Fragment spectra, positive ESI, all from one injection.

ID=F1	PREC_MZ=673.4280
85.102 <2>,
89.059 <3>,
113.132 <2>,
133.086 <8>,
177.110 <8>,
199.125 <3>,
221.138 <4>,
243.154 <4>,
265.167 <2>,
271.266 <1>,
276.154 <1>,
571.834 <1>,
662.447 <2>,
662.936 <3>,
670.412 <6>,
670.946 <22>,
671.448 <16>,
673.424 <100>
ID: Fragments with one fitting formula: 133.086 C6H13O3+, 113.132 C8H17+, 89.059 C4H9O2+, 85.102 C6H13+. Possible markers: 133.086 (polyethylene glycol unit). Formula: undetermined. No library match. Observed at 372 s.

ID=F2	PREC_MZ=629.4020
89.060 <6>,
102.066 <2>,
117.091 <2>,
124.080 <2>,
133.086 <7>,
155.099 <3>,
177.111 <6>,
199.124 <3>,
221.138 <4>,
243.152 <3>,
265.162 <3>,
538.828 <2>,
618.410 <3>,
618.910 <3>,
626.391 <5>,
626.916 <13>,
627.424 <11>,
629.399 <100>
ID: Fragments with one fitting formula: 133.086 C6H13O3+, 117.091 C6H13O2+, 102.066 C3H8N3O+, 89.060 C4H9O2+. Possible markers: 133.086 (polyethylene glycol unit), 89.060 (polyethylene glycol unit). Formula: undetermined. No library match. Observed at 372 s.

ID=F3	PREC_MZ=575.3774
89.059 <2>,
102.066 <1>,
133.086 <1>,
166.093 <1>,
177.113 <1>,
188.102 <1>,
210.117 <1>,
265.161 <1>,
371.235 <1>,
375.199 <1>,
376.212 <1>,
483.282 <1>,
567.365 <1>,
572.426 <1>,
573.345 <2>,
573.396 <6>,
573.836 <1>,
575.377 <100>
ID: Ion formula probably C28H56NaO10+. This scan alone may not settle the call. Observed at 367 s.

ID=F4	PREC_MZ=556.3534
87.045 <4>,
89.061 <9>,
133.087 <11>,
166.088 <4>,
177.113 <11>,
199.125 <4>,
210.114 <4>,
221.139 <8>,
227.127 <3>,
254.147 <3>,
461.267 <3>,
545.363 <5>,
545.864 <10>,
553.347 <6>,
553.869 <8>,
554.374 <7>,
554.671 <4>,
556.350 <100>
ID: Fragments with one fitting formula: 133.087 C6H13O3+, 87.045 C4H7O2+. Possible markers: 133.087 (polyethylene glycol unit). Formula: undetermined. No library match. Observed at 361 s.

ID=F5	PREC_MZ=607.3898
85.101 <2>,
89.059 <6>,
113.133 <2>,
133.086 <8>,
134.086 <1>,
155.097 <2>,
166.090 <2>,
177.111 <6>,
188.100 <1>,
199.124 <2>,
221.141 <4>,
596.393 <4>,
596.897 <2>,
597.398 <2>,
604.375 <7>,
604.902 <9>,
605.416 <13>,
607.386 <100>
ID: Fragments with one fitting formula: 113.133 C8H17+, 85.101 C6H13+. Formula: undetermined. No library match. Observed at 374 s.

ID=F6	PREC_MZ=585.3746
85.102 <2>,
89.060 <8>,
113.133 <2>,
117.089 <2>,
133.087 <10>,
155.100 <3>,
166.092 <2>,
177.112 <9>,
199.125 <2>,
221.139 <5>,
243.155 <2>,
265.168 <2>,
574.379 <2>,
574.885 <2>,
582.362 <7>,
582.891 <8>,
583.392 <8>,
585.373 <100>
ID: Fragments with one fitting formula: 133.087 C6H13O3+, 113.133 C8H17+, 89.060 C4H9O2+, 85.102 C6H13+. Possible markers: 133.087 (polyethylene glycol unit), 89.060 (polyethylene glycol unit). Formula: undetermined. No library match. Observed at 375 s.

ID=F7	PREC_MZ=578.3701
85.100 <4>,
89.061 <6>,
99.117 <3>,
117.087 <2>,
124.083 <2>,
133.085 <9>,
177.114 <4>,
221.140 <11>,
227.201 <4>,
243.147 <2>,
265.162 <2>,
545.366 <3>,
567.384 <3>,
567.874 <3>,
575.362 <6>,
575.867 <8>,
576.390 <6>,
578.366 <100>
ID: Fragments with one fitting formula: 99.117 C7H15+. Formula: undetermined. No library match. Observed at 361 s.

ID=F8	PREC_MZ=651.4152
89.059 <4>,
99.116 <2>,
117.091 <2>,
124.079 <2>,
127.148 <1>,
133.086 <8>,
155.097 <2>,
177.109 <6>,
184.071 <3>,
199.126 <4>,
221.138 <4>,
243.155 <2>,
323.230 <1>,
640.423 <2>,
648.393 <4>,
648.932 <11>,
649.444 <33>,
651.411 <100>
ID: Fragments with one fitting formula: 133.086 C6H13O3+, 99.116 C7H15+. Possible markers: 133.086 (polyethylene glycol unit). Formula: undetermined. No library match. Observed at 371 s.

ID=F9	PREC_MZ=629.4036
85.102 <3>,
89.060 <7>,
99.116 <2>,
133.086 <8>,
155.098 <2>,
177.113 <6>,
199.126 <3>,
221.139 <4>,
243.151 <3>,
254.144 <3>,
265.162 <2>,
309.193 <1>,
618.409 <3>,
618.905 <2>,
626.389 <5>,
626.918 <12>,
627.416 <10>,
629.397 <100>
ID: Fragments with one fitting formula: 133.086 C6H13O3+, 89.060 C4H9O2+. Possible markers: 133.086 (polyethylene glycol unit), 89.060 (polyethylene glycol unit). Formula: undetermined. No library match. Observed at 373 s.

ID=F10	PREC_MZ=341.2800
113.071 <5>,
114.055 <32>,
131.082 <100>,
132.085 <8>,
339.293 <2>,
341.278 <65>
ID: C19H37N2O3+; most likely C19H36N2O3 as [M+H]+. No structure assigned. This scan alone may not settle the call. Observed at 362 s.
Peak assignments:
- m/z 341.278 C19H37N2O3+ (precursor)
- m/z 131.082 C5H11N2O2+
- m/z 114.055 C5H8NO2+
- m/z 113.071 C5H9N2O+

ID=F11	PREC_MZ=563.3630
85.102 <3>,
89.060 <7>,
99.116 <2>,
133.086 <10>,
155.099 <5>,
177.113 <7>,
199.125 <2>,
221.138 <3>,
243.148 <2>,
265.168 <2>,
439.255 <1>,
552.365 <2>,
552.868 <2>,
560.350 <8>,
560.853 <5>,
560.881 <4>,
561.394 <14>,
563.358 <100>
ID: Fragments with one fitting formula: 133.086 C6H13O3+, 89.060 C4H9O2+. Possible markers: 133.086 (polyethylene glycol unit), 89.060 (polyethylene glycol unit). Formula: undetermined. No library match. Observed at 374 s.

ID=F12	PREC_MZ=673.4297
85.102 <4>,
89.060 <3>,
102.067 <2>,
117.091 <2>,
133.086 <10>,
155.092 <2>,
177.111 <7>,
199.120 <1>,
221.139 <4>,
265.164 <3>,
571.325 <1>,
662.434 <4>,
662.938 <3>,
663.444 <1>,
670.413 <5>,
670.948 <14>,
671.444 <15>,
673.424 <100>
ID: Fragments with one fitting formula: 133.086 C6H13O3+, 117.091 C6H13O2+, 89.060 C4H9O2+, 85.102 C6H13+. Possible markers: 133.086 (polyethylene glycol unit), 89.060 (polyethylene glycol unit). Formula: undetermined. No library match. Observed at 372 s.

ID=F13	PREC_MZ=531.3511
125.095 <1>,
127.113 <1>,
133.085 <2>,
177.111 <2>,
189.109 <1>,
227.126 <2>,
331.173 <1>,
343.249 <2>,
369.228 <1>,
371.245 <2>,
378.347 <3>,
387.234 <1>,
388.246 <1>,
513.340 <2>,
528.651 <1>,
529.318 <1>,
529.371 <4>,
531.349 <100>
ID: Ion formula probably C26H52NaO9+. This ion alone may not settle the call. Observed at 367 s.

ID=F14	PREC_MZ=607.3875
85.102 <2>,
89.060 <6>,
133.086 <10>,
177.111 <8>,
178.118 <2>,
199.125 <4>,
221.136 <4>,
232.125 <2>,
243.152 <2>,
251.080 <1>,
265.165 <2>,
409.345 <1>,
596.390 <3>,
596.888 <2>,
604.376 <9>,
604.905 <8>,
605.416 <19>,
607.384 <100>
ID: Fragments with one fitting formula: 133.086 C6H13O3+, 89.060 C4H9O2+. Possible markers: 133.086 (polyethylene glycol unit), 89.060 (polyethylene glycol unit). Formula: undetermined. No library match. Observed at 373 s.

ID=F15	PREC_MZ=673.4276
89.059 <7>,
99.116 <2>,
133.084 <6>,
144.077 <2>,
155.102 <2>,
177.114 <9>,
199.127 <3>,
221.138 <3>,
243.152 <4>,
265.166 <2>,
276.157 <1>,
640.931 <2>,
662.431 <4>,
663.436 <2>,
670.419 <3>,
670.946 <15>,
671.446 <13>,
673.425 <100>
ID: Fragments with one fitting formula: 144.077 C5H10N3O2+, 99.116 C7H15+, 89.059 C4H9O2+. Possible markers: 89.059 (polyethylene glycol unit). Formula: undetermined. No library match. Observed at 371 s.

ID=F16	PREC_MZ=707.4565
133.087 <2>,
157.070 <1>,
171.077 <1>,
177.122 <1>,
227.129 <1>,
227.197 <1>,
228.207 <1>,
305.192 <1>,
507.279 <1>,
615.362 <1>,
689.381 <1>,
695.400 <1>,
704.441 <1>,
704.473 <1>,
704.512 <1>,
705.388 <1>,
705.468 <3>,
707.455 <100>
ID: Ion formula probably C34H68NaO13+. This scan alone may not settle the call. Observed at 366 s.

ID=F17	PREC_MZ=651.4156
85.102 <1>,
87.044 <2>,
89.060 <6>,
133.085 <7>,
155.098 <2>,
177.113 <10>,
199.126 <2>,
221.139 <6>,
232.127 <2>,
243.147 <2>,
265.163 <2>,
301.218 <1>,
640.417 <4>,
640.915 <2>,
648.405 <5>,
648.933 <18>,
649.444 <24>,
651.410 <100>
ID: Fragments with one fitting formula: 89.060 C4H9O2+, 87.044 C4H7O2+, 85.102 C6H13+. Possible markers: 89.060 (polyethylene glycol unit). Formula: undetermined. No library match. Observed at 373 s.

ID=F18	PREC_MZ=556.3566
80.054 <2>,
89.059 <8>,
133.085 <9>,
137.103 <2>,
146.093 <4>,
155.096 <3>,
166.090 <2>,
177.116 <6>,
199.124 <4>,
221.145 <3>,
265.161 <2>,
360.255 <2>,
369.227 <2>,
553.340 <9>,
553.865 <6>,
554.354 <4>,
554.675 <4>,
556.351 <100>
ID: Fragments with one fitting formula: 146.093 C5H12N3O2+. Formula: undetermined. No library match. Observed at 362 s.

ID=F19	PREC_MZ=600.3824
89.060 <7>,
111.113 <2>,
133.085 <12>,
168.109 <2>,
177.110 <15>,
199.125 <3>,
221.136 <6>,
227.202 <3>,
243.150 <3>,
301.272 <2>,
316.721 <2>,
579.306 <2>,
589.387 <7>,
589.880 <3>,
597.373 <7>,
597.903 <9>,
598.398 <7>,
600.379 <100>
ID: Fragments with one fitting formula: 89.060 C4H9O2+. Possible markers: 89.060 (polyethylene glycol unit). Formula: undetermined. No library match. Observed at 361 s.

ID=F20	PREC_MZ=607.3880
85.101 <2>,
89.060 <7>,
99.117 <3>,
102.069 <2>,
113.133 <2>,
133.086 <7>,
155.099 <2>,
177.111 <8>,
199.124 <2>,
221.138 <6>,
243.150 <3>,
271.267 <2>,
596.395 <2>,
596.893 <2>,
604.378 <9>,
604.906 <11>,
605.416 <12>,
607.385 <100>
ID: Fragments with one fitting formula: 133.086 C6H13O3+, 99.117 C7H15+, 89.060 C4H9O2+, 85.101 C6H13+. Possible markers: 133.086 (polyethylene glycol unit), 89.060 (polyethylene glycol unit). Formula: undetermined. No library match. Observed at 376 s.

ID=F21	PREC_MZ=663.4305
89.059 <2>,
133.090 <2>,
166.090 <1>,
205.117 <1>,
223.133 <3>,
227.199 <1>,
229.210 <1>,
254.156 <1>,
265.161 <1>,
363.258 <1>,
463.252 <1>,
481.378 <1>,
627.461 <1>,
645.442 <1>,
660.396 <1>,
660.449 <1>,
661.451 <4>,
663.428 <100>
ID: Ion formula probably C32H64NaO12+. This ion alone may not settle the call. Observed at 366 s.

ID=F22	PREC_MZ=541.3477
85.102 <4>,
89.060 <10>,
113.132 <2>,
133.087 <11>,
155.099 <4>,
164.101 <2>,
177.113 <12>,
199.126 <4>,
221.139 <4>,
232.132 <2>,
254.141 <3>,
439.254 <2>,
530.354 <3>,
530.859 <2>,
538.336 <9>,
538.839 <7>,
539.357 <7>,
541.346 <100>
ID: Fragments with one fitting formula: 89.060 C4H9O2+, 85.102 C6H13+. Possible markers: 89.060 (polyethylene glycol unit). Formula: undetermined. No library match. Observed at 375 s.

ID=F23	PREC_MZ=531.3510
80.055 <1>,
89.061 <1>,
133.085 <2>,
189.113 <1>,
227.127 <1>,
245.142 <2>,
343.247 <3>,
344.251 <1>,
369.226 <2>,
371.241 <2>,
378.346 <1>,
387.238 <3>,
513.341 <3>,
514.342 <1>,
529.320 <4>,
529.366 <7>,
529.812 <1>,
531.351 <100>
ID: Ion formula probably C26H52NaO9+. This ion alone may not settle the call. Observed at 368 s.

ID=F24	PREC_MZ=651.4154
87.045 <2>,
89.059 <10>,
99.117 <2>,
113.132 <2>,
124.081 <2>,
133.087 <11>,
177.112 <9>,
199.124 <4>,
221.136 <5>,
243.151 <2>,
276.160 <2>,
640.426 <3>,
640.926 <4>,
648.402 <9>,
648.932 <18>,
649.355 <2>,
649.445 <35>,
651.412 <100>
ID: Fragments with one fitting formula: 133.087 C6H13O3+, 113.132 C8H17+, 89.059 C4H9O2+. Possible markers: 133.087 (polyethylene glycol unit), 89.059 (polyethylene glycol unit). Formula: undetermined. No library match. Observed at 372 s.

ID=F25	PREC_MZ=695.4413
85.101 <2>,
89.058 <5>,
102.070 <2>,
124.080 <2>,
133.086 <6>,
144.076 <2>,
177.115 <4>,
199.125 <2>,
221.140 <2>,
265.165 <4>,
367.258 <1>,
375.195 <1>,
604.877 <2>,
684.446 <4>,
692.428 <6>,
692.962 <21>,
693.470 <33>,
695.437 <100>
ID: Fragments with one fitting formula: 133.086 C6H13O3+, 85.101 C6H13+. Possible markers: 133.086 (polyethylene glycol unit). Formula: undetermined. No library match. Observed at 372 s.
